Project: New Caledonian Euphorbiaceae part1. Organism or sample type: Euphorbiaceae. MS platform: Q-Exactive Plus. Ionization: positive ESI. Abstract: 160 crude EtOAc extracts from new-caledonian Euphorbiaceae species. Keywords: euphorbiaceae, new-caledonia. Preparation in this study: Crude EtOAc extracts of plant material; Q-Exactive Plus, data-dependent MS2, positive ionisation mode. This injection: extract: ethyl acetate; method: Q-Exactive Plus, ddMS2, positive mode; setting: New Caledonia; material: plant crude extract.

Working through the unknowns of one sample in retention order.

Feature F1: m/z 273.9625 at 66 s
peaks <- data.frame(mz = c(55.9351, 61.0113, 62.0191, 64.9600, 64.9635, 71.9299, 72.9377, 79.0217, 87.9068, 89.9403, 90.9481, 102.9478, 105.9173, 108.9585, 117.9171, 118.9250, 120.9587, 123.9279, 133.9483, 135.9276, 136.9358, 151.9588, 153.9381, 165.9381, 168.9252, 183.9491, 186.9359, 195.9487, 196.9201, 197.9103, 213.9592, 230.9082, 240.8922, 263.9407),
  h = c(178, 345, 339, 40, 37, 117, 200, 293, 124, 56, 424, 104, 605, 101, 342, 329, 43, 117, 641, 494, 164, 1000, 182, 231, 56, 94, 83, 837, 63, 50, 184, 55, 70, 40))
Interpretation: Reads as inorganic or metal-containing ion. Estimated probability 0.80.

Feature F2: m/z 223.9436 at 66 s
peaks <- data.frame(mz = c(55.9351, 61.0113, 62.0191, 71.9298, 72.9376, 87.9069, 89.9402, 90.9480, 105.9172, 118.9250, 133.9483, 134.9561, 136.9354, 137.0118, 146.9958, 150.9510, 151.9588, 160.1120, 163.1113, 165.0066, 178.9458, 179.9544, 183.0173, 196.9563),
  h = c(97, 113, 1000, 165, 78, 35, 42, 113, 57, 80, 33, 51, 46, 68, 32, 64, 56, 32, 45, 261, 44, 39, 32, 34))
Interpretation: Reads as inorganic or metal-containing ion. Estimated probability 0.80.

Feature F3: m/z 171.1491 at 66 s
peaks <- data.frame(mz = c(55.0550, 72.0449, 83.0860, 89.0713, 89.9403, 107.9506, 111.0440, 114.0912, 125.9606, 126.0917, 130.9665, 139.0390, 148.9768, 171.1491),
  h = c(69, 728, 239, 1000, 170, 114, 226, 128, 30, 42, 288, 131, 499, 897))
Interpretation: Fragments with one fitting formula: 114.0912 C6H12NO+, 89.0713 C3H9N2O+, 83.0860 C6H11+, 72.0449 C3H6NO+.

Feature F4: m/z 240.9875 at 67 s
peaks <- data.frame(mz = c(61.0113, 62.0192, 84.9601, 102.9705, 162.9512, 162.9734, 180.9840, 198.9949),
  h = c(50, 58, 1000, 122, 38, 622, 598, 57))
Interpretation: Reads as inorganic or metal-containing ion. This scan alone may not settle the call. Estimated probability 0.78.

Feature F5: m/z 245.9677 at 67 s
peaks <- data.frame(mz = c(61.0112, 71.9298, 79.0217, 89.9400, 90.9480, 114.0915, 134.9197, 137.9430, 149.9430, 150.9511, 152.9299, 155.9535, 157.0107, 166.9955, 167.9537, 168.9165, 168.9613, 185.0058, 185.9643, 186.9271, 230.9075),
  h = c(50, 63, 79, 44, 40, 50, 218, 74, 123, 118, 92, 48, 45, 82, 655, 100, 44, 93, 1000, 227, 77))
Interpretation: Reads as inorganic or metal-containing ion. Estimated probability 0.80.

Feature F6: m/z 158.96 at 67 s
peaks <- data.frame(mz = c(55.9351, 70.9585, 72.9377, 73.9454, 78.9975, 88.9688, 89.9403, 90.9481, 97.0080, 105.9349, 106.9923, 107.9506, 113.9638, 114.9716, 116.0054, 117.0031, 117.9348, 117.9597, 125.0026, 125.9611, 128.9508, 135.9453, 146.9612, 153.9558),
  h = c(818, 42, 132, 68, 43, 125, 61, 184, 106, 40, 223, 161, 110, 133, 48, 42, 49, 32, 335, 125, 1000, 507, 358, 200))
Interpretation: Reads as inorganic or metal-containing ion. Estimated probability 0.80.

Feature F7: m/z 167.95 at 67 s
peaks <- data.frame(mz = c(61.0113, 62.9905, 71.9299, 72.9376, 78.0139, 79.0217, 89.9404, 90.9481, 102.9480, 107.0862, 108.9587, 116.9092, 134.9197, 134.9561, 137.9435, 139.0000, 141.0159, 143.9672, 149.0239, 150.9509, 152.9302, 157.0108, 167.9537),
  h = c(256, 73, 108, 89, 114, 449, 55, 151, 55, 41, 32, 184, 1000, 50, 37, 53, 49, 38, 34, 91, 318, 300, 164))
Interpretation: Reads as inorganic or metal-containing ion. Estimated probability 0.80.

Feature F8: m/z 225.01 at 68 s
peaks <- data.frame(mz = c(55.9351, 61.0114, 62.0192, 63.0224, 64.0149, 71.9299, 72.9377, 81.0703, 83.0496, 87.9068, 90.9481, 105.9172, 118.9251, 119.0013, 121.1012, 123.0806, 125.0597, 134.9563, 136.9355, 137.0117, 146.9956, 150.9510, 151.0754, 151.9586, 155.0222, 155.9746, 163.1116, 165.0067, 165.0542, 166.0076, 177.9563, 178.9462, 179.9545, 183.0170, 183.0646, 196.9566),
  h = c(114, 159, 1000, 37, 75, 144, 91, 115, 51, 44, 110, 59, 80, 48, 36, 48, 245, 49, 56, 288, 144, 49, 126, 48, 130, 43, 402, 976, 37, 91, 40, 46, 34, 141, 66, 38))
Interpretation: Unknown.

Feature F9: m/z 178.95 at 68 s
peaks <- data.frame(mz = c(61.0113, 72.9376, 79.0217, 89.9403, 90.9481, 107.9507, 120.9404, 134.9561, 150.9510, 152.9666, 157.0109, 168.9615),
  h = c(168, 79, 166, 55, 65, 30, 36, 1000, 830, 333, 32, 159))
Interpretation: Reads as inorganic or metal-containing ion. Estimated probability 0.80.

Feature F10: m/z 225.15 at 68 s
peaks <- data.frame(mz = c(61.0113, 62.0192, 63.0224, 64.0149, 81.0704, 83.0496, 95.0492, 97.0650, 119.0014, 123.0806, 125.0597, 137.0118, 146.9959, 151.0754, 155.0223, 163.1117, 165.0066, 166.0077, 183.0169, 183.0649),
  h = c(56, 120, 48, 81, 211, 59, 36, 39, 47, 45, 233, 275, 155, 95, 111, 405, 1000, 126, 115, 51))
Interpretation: Fragments with one fitting formula: 163.1117 C11H15O+, 125.0597 C7H9O2+, 83.0496 C5H7O+, 81.0704 C6H9+.

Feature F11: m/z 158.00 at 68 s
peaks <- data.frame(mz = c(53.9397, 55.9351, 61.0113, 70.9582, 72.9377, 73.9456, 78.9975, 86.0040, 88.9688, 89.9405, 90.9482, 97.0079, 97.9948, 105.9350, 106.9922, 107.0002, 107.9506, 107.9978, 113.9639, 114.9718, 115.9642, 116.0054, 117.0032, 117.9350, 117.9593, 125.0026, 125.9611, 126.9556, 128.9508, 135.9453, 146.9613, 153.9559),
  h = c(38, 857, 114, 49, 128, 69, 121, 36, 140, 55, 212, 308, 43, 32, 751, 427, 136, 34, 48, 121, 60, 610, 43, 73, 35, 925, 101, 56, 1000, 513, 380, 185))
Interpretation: Reads as iron adduct ion (FeC3H11O2Na+). Estimated probability 0.96.

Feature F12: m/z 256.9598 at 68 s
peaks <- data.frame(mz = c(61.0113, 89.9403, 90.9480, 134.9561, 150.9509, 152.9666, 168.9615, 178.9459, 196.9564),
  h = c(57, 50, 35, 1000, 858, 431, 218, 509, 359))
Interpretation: Reads as inorganic or metal-containing ion. Estimated probability 0.80.

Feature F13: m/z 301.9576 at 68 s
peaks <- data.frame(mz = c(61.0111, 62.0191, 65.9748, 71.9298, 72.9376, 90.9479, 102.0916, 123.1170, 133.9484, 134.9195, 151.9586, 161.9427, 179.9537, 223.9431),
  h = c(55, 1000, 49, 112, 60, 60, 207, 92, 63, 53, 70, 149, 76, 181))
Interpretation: Reads as inorganic or metal-containing ion. Estimated probability 0.80.

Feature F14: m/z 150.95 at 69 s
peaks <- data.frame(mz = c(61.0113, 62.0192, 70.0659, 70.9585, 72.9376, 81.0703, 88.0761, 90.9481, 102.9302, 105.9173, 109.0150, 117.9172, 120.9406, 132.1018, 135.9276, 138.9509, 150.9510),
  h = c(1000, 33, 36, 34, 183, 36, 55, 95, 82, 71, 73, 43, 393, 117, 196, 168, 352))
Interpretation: Reads as inorganic or metal-containing ion. Estimated probability 0.80.

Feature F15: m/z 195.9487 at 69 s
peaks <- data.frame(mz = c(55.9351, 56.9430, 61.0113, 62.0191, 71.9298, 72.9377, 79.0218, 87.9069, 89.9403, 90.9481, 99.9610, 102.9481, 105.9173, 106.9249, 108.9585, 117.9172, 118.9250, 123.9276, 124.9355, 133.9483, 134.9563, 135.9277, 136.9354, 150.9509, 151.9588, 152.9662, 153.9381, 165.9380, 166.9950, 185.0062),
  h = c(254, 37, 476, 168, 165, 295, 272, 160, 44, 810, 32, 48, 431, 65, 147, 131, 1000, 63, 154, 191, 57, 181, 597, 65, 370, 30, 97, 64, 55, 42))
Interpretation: Reads as inorganic or metal-containing ion. Estimated probability 0.80.

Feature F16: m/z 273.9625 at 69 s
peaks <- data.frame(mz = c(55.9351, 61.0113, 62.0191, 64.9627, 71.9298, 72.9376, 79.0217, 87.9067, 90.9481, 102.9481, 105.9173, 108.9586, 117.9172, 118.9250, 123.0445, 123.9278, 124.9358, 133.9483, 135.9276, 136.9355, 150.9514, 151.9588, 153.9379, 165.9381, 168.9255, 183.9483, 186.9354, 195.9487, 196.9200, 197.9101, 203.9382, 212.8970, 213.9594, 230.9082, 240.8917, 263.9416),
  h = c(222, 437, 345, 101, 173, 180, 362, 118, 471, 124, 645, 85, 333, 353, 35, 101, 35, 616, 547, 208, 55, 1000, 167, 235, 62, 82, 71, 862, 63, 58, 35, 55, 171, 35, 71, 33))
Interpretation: Reads as inorganic or metal-containing ion. Estimated probability 0.80.
